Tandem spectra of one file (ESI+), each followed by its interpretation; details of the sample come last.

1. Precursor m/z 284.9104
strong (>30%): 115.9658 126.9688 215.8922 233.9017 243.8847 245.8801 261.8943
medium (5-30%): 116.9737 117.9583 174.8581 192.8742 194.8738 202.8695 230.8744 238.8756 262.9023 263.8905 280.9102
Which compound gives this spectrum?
Likely inorganic or metal-containing ion. Eluted at 14.3 min.

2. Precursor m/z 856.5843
strong (>30%): 146.9838 [C4H4O4P+] 184.0731 673.5078 856.5858 [C50H83NO8P+ (precursor)]
medium (5-30%): 113.1282 313.1960 367.1684 [C26H23O2+] 469.2857 [C29H42O3P+] 597.4883 672.5263 673.5448 674.5178 676.5395 [C41H75NO4P+] 794.5038 795.5092 853.4493 853.5440 854.5860
What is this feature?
Tentative composition C50H83NO8P+. Eluted at 14.4 min.

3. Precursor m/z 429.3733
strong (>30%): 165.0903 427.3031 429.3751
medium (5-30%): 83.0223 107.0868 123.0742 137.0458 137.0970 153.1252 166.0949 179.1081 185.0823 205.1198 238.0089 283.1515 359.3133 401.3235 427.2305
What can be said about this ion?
Low-mass fragments fit 137.0458 C5H5N4O+. No formula scored well. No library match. Eluted at 14.4 min.

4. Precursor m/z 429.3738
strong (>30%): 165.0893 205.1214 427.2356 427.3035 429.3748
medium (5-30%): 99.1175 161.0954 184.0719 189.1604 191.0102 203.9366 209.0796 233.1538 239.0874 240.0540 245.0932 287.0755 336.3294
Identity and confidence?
No formula scored well. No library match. Eluted at 14.4 min.

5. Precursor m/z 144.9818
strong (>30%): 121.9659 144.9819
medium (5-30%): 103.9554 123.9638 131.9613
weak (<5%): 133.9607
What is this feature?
Likely inorganic or metal-containing ion. Eluted at 14.4 min.

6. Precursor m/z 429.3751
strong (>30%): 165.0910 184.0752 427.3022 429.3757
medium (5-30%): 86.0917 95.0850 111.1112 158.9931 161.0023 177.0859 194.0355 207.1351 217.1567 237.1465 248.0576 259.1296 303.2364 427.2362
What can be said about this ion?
Low-mass fragments fit 165.0910 C10H13O2+, 95.0850 C7H11+. No formula scored well. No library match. Eluted at 14.4 min.

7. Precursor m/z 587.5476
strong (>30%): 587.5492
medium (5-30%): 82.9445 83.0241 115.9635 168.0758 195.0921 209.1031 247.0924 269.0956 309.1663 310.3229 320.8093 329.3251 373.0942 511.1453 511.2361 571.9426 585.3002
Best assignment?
Tentative composition C36H72N2NaO2+. This ion alone may not settle the call. Eluted at 14.4 min.

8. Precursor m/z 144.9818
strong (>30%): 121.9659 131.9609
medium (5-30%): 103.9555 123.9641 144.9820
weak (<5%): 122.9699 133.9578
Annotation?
Likely inorganic or metal-containing ion. Eluted at 14.4 min.

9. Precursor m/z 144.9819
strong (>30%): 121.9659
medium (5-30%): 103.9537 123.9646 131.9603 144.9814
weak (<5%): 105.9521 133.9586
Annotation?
Likely inorganic or metal-containing ion. Eluted at 14.4 min.

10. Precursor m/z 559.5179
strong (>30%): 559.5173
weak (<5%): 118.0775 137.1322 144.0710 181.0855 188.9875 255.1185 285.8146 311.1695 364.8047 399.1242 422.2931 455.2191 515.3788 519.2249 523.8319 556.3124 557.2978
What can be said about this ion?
Tentative composition C34H68N2NaO2+. This ion alone may not settle the call. Eluted at 14.5 min.

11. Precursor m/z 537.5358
strong (>30%): 282.2794 [C18H36NO+] 537.5345 [C34H69N2O2+ (precursor)]
medium (5-30%): 281.2925 283.2835 299.3054 [C18H39N2O+] 300.3147
weak (<5%): 237.1099 274.8081 363.1911 408.7802 489.8049 535.2768 535.3187
Identity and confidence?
Likely formula C34H68N2O2 ([M+H]+, ion C34H69N2O2+). This scan alone may not settle the call. Eluted at 14.5 min.
Chance of each structure for C34H68N2O2 [M+H]+: N-[2-(hexadecanoylamino)ethyl]hexadecanamide, CCCCCCCCCCCCCCCC(=O)NCCNC(=O)CCCCCCCCCCCCCCC, p=25%; 2-hexyl-N-[2-(2-hexyldecanoylamino)ethyl]decanamide, CCCCCCCCC(CCCCCC)C(=O)NCCNC(=O)C(CCCCCC)CCCCCCCC, p=4%; other, p=71%

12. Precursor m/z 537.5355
strong (>30%): 282.2792 [C18H36NO+] 537.5372 [C34H69N2O2+ (precursor)]
medium (5-30%): 281.2956 283.2813 299.3071 300.3053
weak (<5%): 284.2859
Identity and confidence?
Likely formula C34H68N2O2 ([M+H]+, ion C34H69N2O2+). This scan alone may not settle the call. Eluted at 14.5 min.
Chance of each structure for C34H68N2O2 [M+H]+: N-[2-(hexadecanoylamino)ethyl]hexadecanamide, CCCCCCCCCCCCCCCC(=O)NCCNC(=O)CCCCCCCCCCCCCCC, p=23%; 2-hexyl-N-[2-(2-hexyldecanoylamino)ethyl]decanamide, CCCCCCCCC(CCCCCC)C(=O)NCCNC(=O)C(CCCCCC)CCCCCCCC, p=4%; other, p=73%

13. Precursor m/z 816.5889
strong (>30%): 184.0734 816.5867 [C48H83NO7P+ (precursor)]
medium (5-30%): 86.0962 [C5H12N+] 124.9986 [C2H6O4P+] 146.9829 [C4H4O4P+] 185.0770 757.5158 [C45H74O7P+ loss of C3H9N] 758.5106 [C44H73NO7P+ loss of C4H10] 812.6194 813.6236 813.6938 814.6288
weak (<5%): 97.1027 611.5355 633.5236 634.5237 814.5685 814.6915
Which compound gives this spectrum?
A weak lead: PC O-40:8, C48H82NO7P, [M+H]+. This scan alone may not settle the call. Eluted at 14.5 min.

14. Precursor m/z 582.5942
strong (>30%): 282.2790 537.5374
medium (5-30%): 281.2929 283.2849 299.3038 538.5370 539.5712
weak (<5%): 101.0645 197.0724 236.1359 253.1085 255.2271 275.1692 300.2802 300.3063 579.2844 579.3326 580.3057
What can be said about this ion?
[M+NH4]+ of C36H72N2O2; a weak lead is N-[2-(hexadecanoylamino)ethyl]octadecanamide, CCCCCCCCCCCCCCCCCC(=O)NCCNC(=O)CCCCCCCCCCCCCCC or something close to it. Eluted at 14.5 min.

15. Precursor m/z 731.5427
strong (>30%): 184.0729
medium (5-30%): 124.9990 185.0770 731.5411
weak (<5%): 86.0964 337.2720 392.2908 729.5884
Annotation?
Likely the lipid PC 32:2 (C40H76NO8P, [M+H]+). What was isolated is the M+1 isotope of that ion. Eluted at 14.5 min.

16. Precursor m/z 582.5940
strong (>30%): 282.2787 [C18H36NO+] 537.5335 [C34H69N2O2+ loss of C2H7N]
medium (5-30%): 281.2970 283.2808 299.3037 300.3113 538.5382 539.5368
weak (<5%): 131.0616 171.1004 205.1466 268.1143 279.1566 299.1429 311.2962 375.1653 481.2439 579.3265
Annotation?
[M+NH4]+ of C36H72N2O2; a weak lead is N-[2-(hexadecanoylamino)ethyl]octadecanamide, CCCCCCCCCCCCCCCCCC(=O)NCCNC(=O)CCCCCCCCCCCCCCC or something close to it. Eluted at 14.5 min.
Chance of each structure for C36H72N2O2 [M+NH4]+: N-[2-(hexadecanoylamino)ethyl]octadecanamide, CCCCCCCCCCCCCCCCCC(=O)NCCNC(=O)CCCCCCCCCCCCCCC, p=69%; other, p=31%

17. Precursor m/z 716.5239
strong (>30%): 184.0731 575.5053
medium (5-30%): 124.9968 185.0763 239.2367 [C16H31O+] 282.2852 576.5074 704.5832
weak (<5%): 123.0405 291.2708 307.1494 337.1365 464.3427 509.2883 578.4754 713.3367 713.3783 713.6412
Identity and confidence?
Ion formula C39H75NO8P+; adduct and structure open. This scan alone may not settle the call. Eluted at 14.5 min.

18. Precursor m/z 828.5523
strong (>30%): 184.0730
medium (5-30%): 124.9996 [C2H6O4P+] 146.9812 645.4896 810.5950 828.5542 [C48H79NO8P+ (precursor)]
weak (<5%): 86.0959 [C5H12N+] 104.1057 185.0763 305.9869 808.5961 811.6022 825.4774
Best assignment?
Likely the lipid PC 40:9 (C48H78NO8P, [M+H]+). Eluted at 14.6 min.

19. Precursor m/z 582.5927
strong (>30%): 282.2791 [C18H36NO+] 537.5366
medium (5-30%): 281.2921 283.2835 299.3051 [C18H39N2O+] 538.5380 539.5299
weak (<5%): 150.0513 254.2462 282.1847 363.2159
Annotation?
[M+NH4]+ of C36H72N2O2; a weak lead is N-[2-(hexadecanoylamino)ethyl]octadecanamide, CCCCCCCCCCCCCCCCCC(=O)NCCNC(=O)CCCCCCCCCCCCCCC or something close to it. Eluted at 14.6 min.
Chance of each structure for C36H72N2O2 [M+NH4]+: N-[2-(hexadecanoylamino)ethyl]octadecanamide, CCCCCCCCCCCCCCCCCC(=O)NCCNC(=O)CCCCCCCCCCCCCCC, p=69%; other, p=31%

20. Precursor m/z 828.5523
strong (>30%): 184.0732
medium (5-30%): 86.0958 [C5H12N+] 124.9993 [C2H6O4P+] 146.9822 645.4839 810.5958 828.5528
weak (<5%): 185.0761 305.9760 769.4794 808.5836 809.5900 812.6082
Identity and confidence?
Likely the lipid PC 40:9 (C48H78NO8P, [M+H]+). Eluted at 14.6 min.

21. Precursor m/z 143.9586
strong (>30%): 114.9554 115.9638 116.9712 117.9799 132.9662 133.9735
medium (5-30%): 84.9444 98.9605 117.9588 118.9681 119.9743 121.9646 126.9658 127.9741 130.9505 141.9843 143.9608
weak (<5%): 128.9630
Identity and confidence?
Likely inorganic or metal-containing ion. Eluted at 14.7 min.

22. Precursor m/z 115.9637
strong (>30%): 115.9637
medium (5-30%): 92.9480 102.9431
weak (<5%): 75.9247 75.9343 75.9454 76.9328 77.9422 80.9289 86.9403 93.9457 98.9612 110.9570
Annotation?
Likely inorganic or metal-containing ion. Eluted at 14.7 min.

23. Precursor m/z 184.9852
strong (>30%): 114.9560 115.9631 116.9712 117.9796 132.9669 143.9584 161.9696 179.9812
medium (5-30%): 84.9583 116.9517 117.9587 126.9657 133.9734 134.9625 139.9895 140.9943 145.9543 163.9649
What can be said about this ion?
Likely inorganic or metal-containing ion. Eluted at 14.7 min.

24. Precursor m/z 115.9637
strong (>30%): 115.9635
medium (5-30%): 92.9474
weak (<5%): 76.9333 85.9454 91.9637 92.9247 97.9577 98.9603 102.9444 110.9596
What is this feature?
Likely inorganic or metal-containing ion. Eluted at 14.7 min.

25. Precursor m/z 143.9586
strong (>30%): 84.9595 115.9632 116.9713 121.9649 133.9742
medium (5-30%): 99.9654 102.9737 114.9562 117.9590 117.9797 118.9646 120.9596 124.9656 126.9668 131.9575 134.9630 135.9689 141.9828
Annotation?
Likely inorganic or metal-containing ion. Eluted at 14.7 min.

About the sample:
Source: Homo sapiens
Acquired on: maXis 4G
Preparation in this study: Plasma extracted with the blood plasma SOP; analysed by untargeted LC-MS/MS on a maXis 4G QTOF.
Clinical group: healthy
Material: blood plasma
Study: Nobel twin study blood plasma
